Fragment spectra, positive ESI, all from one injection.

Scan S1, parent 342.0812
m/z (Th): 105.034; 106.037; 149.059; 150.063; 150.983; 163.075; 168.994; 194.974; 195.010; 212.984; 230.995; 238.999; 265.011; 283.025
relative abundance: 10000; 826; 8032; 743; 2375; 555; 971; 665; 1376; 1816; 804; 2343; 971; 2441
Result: Reads as calcium adduct ion (CaC17H19N2OCl+). RT = 6.0 min

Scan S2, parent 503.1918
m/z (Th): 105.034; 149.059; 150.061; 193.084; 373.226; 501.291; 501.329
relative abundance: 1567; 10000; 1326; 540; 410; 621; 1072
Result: C26H31O10+; most likely C26H30O10 as [M+H]+. No structure assigned. This scan alone may not settle the call. RT = 6.2 min.
Assigned peaks: 105.034 C7H5O+ | 149.059 C9H9O2+
Candidates for C26H30O10 [M+H]+, with the chance of each: O=C(CCC(=O)OCCOCCOC(=O)c1ccccc1)OCCOCCOC(=O)c1ccccc1 (in silico), p=11% | none of these, p=89%

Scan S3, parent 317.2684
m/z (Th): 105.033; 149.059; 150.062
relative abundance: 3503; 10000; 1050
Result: C18H37O4+; most likely C18H36O4 as [M+H]+. No structure assigned. RT = 6.2 min

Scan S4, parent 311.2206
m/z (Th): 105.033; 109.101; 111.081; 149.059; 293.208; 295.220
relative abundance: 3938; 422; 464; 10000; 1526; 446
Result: C18H31O4+; most likely C18H30O4 as [M+H]+. No structure assigned. RT = 6.2 min.
Assigned peaks: 105.033 C7H5O+ | 109.101 C8H13+ | 111.081 C7H11O+ | 149.059 C9H9O2+ | 293.208 C18H29O3+ loss of H2O

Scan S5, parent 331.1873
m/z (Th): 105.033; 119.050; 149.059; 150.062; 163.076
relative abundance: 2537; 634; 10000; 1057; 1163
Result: Tentatively 2-(2-heptoxyethoxy)ethyl benzoate, CCCCCCCOCCOCCOC(=O)c1ccccc1 (C18H28O4, [M+Na]+). RT = 6.4 min.
Assigned peaks: 119.050 C8H7O+ | 163.076 C10H11O2+
Candidates for C18H28O4 [M+Na]+, with the chance of each: 2-(2-heptoxyethoxy)ethyl benzoate, CCCCCCCOCCOCCOC(=O)c1ccccc1, p=58% | none of these, p=42%

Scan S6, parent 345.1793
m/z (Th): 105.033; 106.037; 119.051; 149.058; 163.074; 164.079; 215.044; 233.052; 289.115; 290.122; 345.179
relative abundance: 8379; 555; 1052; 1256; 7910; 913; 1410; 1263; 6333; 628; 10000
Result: C15H31NaO5P+; most likely C15H31O5P as [M+Na]+. No structure assigned. Likely class: Organic phosphonic acids and derivatives. This scan alone may not settle the call. RT = 6.4 min.
Assigned peaks: 105.033 C7H5O+ | 119.051 C8H7O+ | 215.044 C7H13NaO4P+ | 289.115 C11H23NaO5P+ loss of C4H8 | 345.179 C15H31NaO5P+ precursor
Candidates for C15H31O5P [M+Na]+, with the chance of each: butyl 3-dibutoxyphosphorylpropanoate, CCCCOC(=O)CCP(=O)(OCCCC)OCCCC, p=33% | butyl 2-dibutoxyphosphorylpropanoate, CCCCOC(=O)C(C)P(=O)(OCCCC)OCCCC, p=5% | none of these, p=62%

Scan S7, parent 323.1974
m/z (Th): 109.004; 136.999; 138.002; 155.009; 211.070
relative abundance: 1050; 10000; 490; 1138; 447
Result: Likely butyl 3-dibutoxyphosphorylpropanoate, CCCCOC(=O)CCP(=O)(OCCCC)OCCCC (C15H31O5P, [M+H]+). Likely class: Organic phosphonic acids and derivatives. RT = 6.4 min.
Assigned peaks: 109.004 C2H6O3P+ | 136.999 C3H6O4P+ | 155.009 C3H8O5P+
Candidates for C15H31O5P [M+H]+, with the chance of each: butyl 3-dibutoxyphosphorylpropanoate, CCCCOC(=O)CCP(=O)(OCCCC)OCCCC, p=72% | none of these, p=28%

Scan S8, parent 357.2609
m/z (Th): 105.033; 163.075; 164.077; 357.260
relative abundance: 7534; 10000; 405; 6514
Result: No annotation. RT = 6.6 min

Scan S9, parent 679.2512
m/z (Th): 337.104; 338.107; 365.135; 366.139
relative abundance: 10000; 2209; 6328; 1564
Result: Tentative composition C38H40NaO10+. Another ion of the same compound would help confirm this. RT = 6.6 min

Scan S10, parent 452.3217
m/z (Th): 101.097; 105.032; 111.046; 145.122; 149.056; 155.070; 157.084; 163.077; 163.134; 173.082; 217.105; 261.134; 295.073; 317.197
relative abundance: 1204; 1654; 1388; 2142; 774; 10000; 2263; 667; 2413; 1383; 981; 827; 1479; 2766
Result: Tentatively Bis[2-(2-butoxyethoxy)ethyl] hexandioate, CCCCOCCOCCOC(=O)CCCCC(=O)OCCOCCOCCCC (C22H42O8, [M+NH4]+). RT = 6.7 min.
Assigned peaks: 101.097 C6H13O+ | 111.046 C6H7O2+ | 145.122 C8H17O2+ | 155.070 C8H11O3+ | 163.077 C10H11O2+ | 163.134 C8H19O3+ | 173.082 C8H13O4+ | 217.105 C10H17O5+
Candidates for C22H42O8 [M+NH4]+, with the chance of each: Bis[2-(2-butoxyethoxy)ethyl] hexandioate, CCCCOCCOCCOC(=O)CCCCC(=O)OCCOCCOCCCC, p=66% | bis[2-[2-(2-methylpropoxy)ethoxy]ethyl] hexanedioate, CC(C)COCCOCCOC(=O)CCCCC(=O)OCCOCCOCC(C)C, p=5% | none of these, p=29%

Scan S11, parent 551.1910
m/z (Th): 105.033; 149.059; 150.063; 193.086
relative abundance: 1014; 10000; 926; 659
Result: Tentative composition C30H31O10+. This scan alone may not settle the call. RT = 6.7 min.
Assigned peaks: 105.033 C7H5O+ | 149.059 C9H9O2+ | 193.086 C11H13O3+

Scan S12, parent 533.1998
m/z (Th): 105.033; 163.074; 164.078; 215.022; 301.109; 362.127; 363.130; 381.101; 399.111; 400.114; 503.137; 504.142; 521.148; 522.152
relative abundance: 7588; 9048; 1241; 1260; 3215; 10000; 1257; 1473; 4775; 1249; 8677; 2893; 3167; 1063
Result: Tentative composition C26H26FN8O4+. This spectrum alone may not be enough to confirm it. RT = 6.7 min.
Candidates for C26H25FN8O4 [M+H]+, with the chance of each: C#CCN(Cc1cc2c(=O)[nH]c(C)nc2cc1C)c1ccc(C(=O)NC(CCc2nn[nH]n2)C(=O)O)c(F)c1, p=50% | none of these, p=50%

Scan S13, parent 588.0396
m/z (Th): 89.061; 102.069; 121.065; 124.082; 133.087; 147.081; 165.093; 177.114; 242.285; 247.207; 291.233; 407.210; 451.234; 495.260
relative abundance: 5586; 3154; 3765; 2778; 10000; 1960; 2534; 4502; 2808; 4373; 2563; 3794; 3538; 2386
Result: By mass alone: 89.061 C4H9O2+. Commonly read as 89.061 (polyethylene glycol unit), though other structures fit. RT = 6.9 min

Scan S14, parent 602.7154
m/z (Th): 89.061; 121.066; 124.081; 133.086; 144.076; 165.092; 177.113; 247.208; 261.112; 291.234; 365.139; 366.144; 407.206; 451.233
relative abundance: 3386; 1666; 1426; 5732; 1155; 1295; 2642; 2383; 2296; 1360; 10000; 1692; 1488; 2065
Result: By mass alone: 89.061 C4H9O2+. Commonly read as 89.061 (polyethylene glycol unit), though other structures fit. RT = 6.9 min

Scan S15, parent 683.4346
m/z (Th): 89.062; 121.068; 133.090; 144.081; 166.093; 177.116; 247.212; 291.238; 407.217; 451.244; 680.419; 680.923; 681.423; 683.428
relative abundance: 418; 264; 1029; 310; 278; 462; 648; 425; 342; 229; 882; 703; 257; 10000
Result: Tentative composition C35H64NaO11+. This scan alone may not settle the call. RT = 7.0 min

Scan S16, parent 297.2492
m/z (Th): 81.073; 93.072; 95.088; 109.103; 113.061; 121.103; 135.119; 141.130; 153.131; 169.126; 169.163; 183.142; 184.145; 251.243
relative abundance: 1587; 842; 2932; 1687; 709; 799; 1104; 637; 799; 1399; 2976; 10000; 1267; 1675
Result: Precursor loses CH2O2 to 251.243. RT = 7.1 min

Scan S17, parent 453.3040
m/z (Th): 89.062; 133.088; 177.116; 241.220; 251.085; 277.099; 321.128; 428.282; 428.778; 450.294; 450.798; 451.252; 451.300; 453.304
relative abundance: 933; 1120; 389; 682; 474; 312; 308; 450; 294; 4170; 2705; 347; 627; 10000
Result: Tentative composition C22H45O9+. This spectrum alone may not be enough to confirm it. RT = 7.1 min

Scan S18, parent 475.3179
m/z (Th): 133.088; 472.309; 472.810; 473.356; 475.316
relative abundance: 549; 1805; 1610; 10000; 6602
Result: Tentative composition C27H43N2O5+. This spectrum alone may not be enough to confirm it. Some main peaks are unassigned, so the spectrum may be mixed. RT = 7.2 min

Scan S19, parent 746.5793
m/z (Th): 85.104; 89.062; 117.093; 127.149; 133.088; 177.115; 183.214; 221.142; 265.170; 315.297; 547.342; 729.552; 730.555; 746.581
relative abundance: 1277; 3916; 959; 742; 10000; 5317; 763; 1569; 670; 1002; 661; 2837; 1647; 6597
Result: Precursor loses NH3 to 729.552. By mass alone: 127.149 C9H19+. RT = 7.2 min

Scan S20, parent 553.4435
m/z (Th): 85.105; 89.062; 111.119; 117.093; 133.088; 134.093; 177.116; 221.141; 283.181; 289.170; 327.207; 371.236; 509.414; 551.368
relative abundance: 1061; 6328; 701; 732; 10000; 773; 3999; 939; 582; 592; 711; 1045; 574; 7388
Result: Tentative composition C28H61N2O8+. Another ion of the same compound would help confirm this. RT = 7.3 min.
Assigned peaks: 371.236 C15H35N2O8+ | 509.414 C26H57N2O7+ loss of C2H4O

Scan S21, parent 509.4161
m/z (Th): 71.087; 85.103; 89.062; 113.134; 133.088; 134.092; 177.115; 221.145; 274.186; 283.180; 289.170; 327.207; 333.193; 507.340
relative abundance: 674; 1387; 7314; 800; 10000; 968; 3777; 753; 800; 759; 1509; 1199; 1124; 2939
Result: By mass alone: 113.134 C8H17+, 85.103 C6H13+, 71.087 C5H11+. RT = 7.3 min

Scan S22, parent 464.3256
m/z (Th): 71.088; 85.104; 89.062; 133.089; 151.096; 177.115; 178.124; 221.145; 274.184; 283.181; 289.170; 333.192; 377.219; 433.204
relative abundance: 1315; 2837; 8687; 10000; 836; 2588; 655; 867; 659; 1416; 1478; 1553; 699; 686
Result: By mass alone: 89.062 C4H9O2+. Commonly read as 89.062 (polyethylene glycol unit), though other structures fit. RT = 7.3 min

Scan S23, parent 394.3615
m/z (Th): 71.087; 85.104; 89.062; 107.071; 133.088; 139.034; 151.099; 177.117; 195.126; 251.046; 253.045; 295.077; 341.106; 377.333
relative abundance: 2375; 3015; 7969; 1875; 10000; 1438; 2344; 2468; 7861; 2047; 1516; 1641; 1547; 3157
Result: Precursor loses NH3 to 377.333. By mass alone: 71.087 C5H11+. RT = 7.5 min

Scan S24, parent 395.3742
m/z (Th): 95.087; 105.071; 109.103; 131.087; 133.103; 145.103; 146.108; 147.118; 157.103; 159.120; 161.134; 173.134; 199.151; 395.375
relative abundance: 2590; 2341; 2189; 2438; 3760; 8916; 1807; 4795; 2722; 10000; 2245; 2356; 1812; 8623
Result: By mass alone: 109.103 C8H13+, 95.087 C7H11+. RT = 7.9 min

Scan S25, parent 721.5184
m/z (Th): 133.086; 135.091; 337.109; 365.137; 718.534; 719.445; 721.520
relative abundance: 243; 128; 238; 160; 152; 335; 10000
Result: Tentative composition C40H74NaO9+. Another ion of the same compound would help confirm this. RT = 7.9 min

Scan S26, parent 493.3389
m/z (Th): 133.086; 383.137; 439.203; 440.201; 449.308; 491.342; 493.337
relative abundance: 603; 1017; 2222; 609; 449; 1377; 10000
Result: Tentative composition C29H46N2NaO3+. Another ion of the same compound would help confirm this. RT = 8.0 min

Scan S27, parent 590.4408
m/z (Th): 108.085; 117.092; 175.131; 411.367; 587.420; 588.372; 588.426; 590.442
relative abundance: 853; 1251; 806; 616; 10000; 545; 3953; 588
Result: Formula candidates: C35H60NO6+ (score 0.23, explains 83%). RT = 8.3 min

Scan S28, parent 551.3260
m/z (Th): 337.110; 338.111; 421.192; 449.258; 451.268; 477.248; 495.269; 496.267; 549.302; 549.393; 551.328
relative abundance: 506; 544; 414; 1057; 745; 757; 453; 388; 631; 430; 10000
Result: Tentative composition C33H44FN2O4+. This scan alone may not settle the call. RT = 8.4 min.
Assigned peaks: 421.192 C25H26FN2O3+ | 477.248 C30H34FO4+ loss of C3H10N2 | 495.269 C29H36FN2O4+ loss of C4H8 | 551.328 C33H44FN2O4+ precursor
Candidates for C33H43FN2O4 [M+H]+, with the chance of each: Cc1nc2c(cc(C3CCC(C)(C)CC3)n2C)c(-c2cc(F)c3c(c2C)CCCO3)c1C(OC(C)(C)C)C(=O)O, p=27% | none of these, p=73%

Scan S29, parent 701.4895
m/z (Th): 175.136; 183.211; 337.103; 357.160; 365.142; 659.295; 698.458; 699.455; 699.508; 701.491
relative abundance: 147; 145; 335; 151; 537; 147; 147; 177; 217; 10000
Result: Tentative composition C36H70NaO11+. This scan alone may not settle the call. RT = 8.4 min

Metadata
Organism or sample type: Homo sapiens
Instrument: maXis
Preparation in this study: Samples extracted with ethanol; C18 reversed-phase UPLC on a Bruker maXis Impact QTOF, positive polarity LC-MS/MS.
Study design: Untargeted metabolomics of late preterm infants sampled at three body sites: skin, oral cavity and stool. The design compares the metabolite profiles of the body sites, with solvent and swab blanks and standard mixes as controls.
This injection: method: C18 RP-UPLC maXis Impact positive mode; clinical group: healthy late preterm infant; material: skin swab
